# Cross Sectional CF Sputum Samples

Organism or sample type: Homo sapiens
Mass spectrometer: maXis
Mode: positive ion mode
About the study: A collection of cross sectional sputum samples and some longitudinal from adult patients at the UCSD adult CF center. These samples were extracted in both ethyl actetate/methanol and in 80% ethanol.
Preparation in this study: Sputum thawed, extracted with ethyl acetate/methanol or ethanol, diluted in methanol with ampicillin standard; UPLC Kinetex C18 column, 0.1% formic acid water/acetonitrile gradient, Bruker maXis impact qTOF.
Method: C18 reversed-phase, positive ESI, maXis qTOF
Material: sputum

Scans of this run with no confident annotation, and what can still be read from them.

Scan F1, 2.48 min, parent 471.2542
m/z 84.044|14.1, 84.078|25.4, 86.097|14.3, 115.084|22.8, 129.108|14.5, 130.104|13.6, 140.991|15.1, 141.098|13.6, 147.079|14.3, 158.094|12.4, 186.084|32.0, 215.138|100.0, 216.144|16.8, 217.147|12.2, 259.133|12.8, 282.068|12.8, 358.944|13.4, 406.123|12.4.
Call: By mass alone: 86.097 C5H12N+. No confident formula. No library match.

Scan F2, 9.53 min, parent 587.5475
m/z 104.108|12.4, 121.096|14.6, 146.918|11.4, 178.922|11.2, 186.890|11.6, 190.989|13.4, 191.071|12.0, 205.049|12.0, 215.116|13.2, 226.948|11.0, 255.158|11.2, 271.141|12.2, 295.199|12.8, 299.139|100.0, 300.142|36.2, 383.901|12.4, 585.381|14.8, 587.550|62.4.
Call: By mass alone: 121.096 C4H13N2O2+, 104.108 C5H14NO+. No confident formula. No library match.

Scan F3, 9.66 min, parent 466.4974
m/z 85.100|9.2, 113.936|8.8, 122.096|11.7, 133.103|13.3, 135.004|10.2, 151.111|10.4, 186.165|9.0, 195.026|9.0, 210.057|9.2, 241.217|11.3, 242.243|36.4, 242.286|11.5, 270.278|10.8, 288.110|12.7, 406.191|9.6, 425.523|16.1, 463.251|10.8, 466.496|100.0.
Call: Best ion formula, uncertain: C31H64NO+. A better scan would help confirm this.

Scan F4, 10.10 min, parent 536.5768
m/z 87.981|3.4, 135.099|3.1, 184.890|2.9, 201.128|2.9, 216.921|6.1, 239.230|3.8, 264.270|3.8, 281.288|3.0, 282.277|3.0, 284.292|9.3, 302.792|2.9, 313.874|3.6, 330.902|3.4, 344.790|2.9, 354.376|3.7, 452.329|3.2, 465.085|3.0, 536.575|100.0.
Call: Best ion formula, uncertain: C36H74NO+. A better scan would help confirm this.

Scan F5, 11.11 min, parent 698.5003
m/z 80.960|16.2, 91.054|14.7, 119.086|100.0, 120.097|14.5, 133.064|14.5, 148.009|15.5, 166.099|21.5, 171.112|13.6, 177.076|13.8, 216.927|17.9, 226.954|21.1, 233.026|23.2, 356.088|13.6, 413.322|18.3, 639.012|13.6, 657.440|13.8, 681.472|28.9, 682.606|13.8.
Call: Precursor loses NH3 to 681.472. By mass alone: 119.086 C9H11+, 91.054 C7H7+. No confident formula. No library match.

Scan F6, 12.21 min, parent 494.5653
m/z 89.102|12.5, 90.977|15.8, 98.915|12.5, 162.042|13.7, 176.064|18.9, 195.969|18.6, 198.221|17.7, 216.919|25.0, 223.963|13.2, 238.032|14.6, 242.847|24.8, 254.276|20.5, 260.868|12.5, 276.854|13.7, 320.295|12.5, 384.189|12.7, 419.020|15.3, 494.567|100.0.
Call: Best ion formula, uncertain: C34H72N+. Much of the strong signal is not assigned to this ion.
